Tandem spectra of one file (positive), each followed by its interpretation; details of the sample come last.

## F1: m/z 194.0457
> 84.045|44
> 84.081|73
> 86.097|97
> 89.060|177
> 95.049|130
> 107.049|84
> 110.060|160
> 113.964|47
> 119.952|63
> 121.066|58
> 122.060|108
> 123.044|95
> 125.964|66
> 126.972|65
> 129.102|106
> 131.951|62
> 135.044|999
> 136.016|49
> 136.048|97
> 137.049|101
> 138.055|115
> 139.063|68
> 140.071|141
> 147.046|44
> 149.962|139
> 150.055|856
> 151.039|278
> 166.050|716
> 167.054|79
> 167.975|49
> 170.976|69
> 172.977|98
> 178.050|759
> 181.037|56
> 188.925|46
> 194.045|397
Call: Ion formula probably C9H8NO4+. The call may need more than this one scan. Retention 30 s.
Fragment ions: 95.049 C6H7O+ loss of C3HNO3; 107.049 C7H7O+ loss of C2HNO3; 110.060 C6H8NO+ loss of C3O3; 122.060 C7H8NO+ loss of C2O3; 123.044 C7H7O2+ loss of C2HNO2; 135.044 C8H7O2+ loss of CHNO2; 138.055 C7H8NO2+ loss of C2O2; 150.055 C8H8NO2+ loss of CO2; 151.039 C8H7O3+ loss of HNCO; 166.050 C8H8NO3+ loss of CO; 194.045 C9H8NO4+ precursor
Possible structures for C9H9NO5 [M+H-H2O]+ (probability): DIMBOA, COc1ccc2c(c1)OC(O)C(=O)N2O (20%); something else (80%)

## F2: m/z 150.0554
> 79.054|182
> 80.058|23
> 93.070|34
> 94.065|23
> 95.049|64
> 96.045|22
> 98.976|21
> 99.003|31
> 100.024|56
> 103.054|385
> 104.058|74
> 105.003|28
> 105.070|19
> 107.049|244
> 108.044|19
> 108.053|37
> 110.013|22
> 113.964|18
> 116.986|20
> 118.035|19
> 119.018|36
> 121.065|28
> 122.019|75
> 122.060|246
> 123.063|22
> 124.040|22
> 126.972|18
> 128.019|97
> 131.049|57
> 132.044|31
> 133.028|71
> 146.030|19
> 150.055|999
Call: Ion formula C8H8NO2+; adduct and structure open. Retention 31 s.
Fragment ions: 79.054 C6H7+ loss of C2HNO2; 94.065 C6H8N+ loss of C2O2; 95.049 C6H7O+ loss of C2HNO; 96.045 C5H6NO+ loss of C3H2O; 107.049 C7H7O+ loss of HNCO; 108.044 C6H6NO+ loss of C2H2O; 122.060 C7H8NO+ loss of CO; 124.040 C6H6NO2+ loss of C2H2; 132.044 C8H6NO+ loss of H2O; 133.028 C8H5O2+ loss of NH3; 150.055 C8H8NO2+ precursor

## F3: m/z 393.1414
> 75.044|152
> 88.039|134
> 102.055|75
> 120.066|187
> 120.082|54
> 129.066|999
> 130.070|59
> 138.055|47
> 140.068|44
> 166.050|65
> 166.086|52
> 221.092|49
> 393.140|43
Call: Small ions: 129.066 C5H9N2O2+, 120.066 C4H10NO3+, 102.055 C4H8NO2+, 88.039 C3H6NO2+, 75.044 C3H7O2+. Candidate ion formulas, none certain: C20H20F3N2O3+, score 0.39. Retention 32 s.

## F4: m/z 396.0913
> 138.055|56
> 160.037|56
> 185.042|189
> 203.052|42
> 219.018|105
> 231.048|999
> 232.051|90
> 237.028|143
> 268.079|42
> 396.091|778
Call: [M+Na]+ of C15H19NO10; probably DIMBOA + O-Hex, COc1ccc2c(c1)OC(OC1OC(CO)C(O)C(O)C1O)C(=O)N2O or a near isomer. Likely class: Organooxygen compounds. Retention 33 s.
Fragment ions: 138.055 C7H8NO2+; 160.037 C7H7NNaO2+; 185.042 C6H10NaO5+; 203.052 C6H12NaO6+ loss of C9H7NO4; 231.048 C7H12NaO7+ loss of C8H7NO3; 268.079 C10H15NNaO6+ loss of C5H4O4; 396.091 C15H19NNaO10+ precursor
Possible structures for C15H19NO10 [M+Na]+ (probability): DIMBOA + O-Hex, COc1ccc2c(c1)OC(OC1OC(CO)C(O)C(O)C1O)C(=O)N2O (85%); something else (15%)

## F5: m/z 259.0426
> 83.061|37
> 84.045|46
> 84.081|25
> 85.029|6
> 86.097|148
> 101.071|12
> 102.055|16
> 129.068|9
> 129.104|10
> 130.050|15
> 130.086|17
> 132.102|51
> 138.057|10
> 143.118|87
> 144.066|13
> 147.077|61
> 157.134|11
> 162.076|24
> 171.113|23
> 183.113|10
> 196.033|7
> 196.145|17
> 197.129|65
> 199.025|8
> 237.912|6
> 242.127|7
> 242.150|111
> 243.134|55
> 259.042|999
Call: Small ions: 84.045 C4H6NO+. Possible markers: 84.045 (glutamate or glutamine fragment). Retention 35 s.

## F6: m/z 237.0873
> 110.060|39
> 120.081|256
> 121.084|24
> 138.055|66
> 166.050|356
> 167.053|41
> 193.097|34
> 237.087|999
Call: Ion C11H13N2O4+, likely [M+H]+ of C11H12N2O4; structure open. Retention 37 s.
Fragment ions: 110.060 C6H8NO+ loss of C5H5NO3; 120.081 C8H10N+ loss of C3H3NO4; 138.055 C7H8NO2+ loss of C4H5NO2; 166.050 C8H8NO3+ loss of C3H5NO; 193.097 C10H13N2O2+ loss of CO2; 237.087 C11H13N2O4+ precursor

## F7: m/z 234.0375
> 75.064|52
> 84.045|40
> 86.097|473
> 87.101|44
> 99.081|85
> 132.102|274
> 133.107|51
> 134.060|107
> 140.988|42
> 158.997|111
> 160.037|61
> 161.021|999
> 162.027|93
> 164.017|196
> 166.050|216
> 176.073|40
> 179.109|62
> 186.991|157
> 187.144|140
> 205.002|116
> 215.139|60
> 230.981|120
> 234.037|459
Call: Ion formula C9H9NNaO5+; adduct and structure open. Another ion of the same compound would help confirm this. Retention 38 s.

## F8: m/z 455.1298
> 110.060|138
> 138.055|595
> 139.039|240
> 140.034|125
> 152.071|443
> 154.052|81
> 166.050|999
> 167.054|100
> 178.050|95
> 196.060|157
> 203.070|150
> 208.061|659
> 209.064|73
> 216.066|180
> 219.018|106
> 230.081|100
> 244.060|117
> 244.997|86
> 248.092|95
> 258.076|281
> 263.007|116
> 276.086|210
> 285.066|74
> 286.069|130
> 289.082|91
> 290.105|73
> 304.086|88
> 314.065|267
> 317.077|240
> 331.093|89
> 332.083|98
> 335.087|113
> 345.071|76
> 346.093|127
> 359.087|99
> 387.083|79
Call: Ion formula probably C19H23N2O11+. Retention 38 s.
Fragment ions: 110.060 C6H8NO+; 138.055 C7H8NO2+; 139.039 C7H7O3+; 140.034 C6H6NO3+; 152.071 C8H10NO2+; 166.050 C8H8NO3+; 178.050 C9H8NO3+; 196.060 C9H10NO4+; 203.070 C12H11O3+; 208.061 C10H10NO4+; 216.066 C12H10NO3+; 230.081 C13H12NO3+; 244.060 C13H10NO4+; 248.092 C13H14NO4+; 258.076 C14H12NO4+ loss of C5H11NO7; 276.086 C14H14NO5+ loss of C5H9NO6; 286.069 C12H14O8+•; 289.082 C14H13N2O5+ loss of C5H10O6; 314.065 C16H12NO6+ loss of C3H11NO5; 317.077 C15H13N2O6+ loss of C4H10O5; 331.093 C16H15N2O6+ loss of C3H8O5; 335.087 C15H15N2O7+ loss of C4H8O4; 345.071 C16H13N2O7+ loss of C3H10O4; 346.093 C17H16NO7+ loss of C2H7NO4; 359.087 C17H15N2O7+ loss of C2H8O4; 387.083 C18H15N2O8+ loss of CH8O3

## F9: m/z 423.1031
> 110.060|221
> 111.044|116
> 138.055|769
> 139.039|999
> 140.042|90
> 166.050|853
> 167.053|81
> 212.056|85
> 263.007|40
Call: Tentatively DIMBOA, COc1ccc2c(c1)OC(O)C(=O)N2O (C9H9NO5, [2M+H]+). Another ion of the same compound would help confirm this. Retention 38 s.
Fragment ions: 110.060 C6H8NO+; 111.044 C6H7O2+; 138.055 C7H8NO2+; 139.039 C7H7O3+; 166.050 C8H8NO3+; 212.056 C9H10NO5+

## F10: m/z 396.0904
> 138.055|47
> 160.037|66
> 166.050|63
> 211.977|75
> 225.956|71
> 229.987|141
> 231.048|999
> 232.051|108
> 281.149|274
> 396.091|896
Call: [M+Na]+ of C15H19NO10; probably DIMBOA + O-Hex, COc1ccc2c(c1)OC(OC1OC(CO)C(O)C(O)C1O)C(=O)N2O or a near isomer. This scan alone may not settle the call. Retention 39 s.
Fragment ions: 138.055 C7H8NO2+; 160.037 C7H7NNaO2+; 166.050 C8H8NO3+; 231.048 C7H12NaO7+ loss of C8H7NO3; 396.091 C15H19NNaO10+ precursor
Possible structures for C15H19NO10 [M+Na]+ (probability): DIMBOA + O-Hex, COc1ccc2c(c1)OC(OC1OC(CO)C(O)C(O)C1O)C(=O)N2O (80%); something else (20%)

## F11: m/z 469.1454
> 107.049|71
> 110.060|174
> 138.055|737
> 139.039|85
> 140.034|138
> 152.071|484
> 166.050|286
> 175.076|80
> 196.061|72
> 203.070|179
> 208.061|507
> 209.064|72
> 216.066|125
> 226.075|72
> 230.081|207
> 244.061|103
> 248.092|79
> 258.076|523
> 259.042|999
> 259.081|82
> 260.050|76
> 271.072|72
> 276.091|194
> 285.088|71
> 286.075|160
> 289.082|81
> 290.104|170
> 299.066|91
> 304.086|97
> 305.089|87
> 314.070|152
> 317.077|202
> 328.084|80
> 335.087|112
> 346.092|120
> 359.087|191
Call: Small ions: 152.071 C8H10NO2+, 140.034 C6H6NO3+, 139.039 C7H7O3+, 138.055 C7H8NO2+, 110.060 C6H8NO+, 107.049 C7H7O+. Candidate ion formulas, none certain: C21H29N2O6S2+, score 0.12. Retention 41 s.

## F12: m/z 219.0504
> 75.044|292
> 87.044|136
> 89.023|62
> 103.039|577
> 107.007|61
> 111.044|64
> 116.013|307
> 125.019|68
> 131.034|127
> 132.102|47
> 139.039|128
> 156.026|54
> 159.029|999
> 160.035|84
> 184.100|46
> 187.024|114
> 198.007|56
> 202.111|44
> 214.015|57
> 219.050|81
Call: Ion formula probably C8H11O7+. Retention 42 s.
Fragment ions: 75.044 C3H7O2+ loss of C5H4O5; 87.044 C4H7O2+ loss of C4H4O5; 89.023 C3H5O3+ loss of C5H6O4; 103.039 C4H7O3+ loss of C4H4O4; 111.044 C6H7O2+ loss of C2H4O5; 131.034 C5H7O4+ loss of C3H4O3; 139.039 C7H7O3+ loss of CH4O4; 159.029 C6H7O5+ loss of C2H4O2; 187.024 C7H7O6+ loss of CH4O; 219.050 C8H11O7+ precursor

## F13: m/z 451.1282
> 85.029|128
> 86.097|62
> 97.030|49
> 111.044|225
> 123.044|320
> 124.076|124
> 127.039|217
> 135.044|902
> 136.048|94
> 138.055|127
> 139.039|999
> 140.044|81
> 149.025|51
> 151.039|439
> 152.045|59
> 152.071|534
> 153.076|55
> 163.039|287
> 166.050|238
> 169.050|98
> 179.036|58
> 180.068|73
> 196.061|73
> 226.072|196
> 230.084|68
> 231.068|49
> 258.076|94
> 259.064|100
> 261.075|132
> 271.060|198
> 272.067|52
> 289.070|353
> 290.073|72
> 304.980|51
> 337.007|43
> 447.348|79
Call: Small ions: 152.071 C8H10NO2+, 139.039 C7H7O3+, 138.055 C7H8NO2+, 127.039 C6H7O3+, 124.076 C7H10NO+, 123.044 C7H7O2+, 111.044 C6H7O2+, 85.029 C4H5O2+. Candidate ion formulas, none certain: C19H23N4O7S+, score 0.40; C27H19N2O5+, score 0.19. Retention 42 s.

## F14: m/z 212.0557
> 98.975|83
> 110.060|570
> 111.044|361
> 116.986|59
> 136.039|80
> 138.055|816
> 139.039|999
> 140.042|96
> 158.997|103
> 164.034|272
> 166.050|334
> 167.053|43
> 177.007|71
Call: Likely DIMBOA, COc1ccc2c(c1)OC(O)C(=O)N2O (C9H9NO5, [M+H]+). Retention 43 s.
Fragment ions: 110.060 C6H8NO+ loss of C3H2O4; 111.044 C6H7O2+ loss of C3H3NO3; 136.039 C7H6NO2+ loss of C2H4O3; 138.055 C7H8NO2+ loss of C2H2O3; 139.039 C7H7O3+ loss of C2H3NO2; 164.034 C8H6NO3+ loss of CH4O2; 166.050 C8H8NO3+ loss of CH2O2
Possible structures for C9H9NO5 [M+H]+ (probability): DIMBOA, COc1ccc2c(c1)OC(O)C(=O)N2O (73%); 2,5-dihydroxy-7-methoxy-4H-1,4-benzoxazin-3-one, COc1cc(O)c2c(c1)OC(O)C(=O)N2 (3%); something else (24%)

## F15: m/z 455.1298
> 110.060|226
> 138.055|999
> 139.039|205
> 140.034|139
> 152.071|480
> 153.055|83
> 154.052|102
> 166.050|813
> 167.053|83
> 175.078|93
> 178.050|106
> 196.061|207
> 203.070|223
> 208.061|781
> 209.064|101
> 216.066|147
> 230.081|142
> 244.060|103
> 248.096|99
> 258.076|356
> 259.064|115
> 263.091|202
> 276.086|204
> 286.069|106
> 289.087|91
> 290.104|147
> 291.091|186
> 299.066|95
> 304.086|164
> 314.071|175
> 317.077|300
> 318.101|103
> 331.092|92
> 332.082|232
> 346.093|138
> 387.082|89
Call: Small ions: 153.055 C8H9O3+, 152.071 C8H10NO2+, 140.034 C6H6NO3+, 139.039 C7H7O3+, 138.055 C7H8NO2+, 110.060 C6H8NO+. Candidate ion formulas, none certain: C20H27N2O6S2+, score 0.15. Retention 43 s.

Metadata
Organism or sample type: Zea mays with Bacillus subtilis
Acquired on: Q-Exactive
Preparation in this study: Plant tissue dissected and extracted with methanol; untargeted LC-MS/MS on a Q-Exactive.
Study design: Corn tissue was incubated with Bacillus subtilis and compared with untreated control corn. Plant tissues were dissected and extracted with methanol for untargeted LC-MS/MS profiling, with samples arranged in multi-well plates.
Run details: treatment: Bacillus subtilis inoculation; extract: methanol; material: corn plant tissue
Project: Corn-Bacillus Interaction V
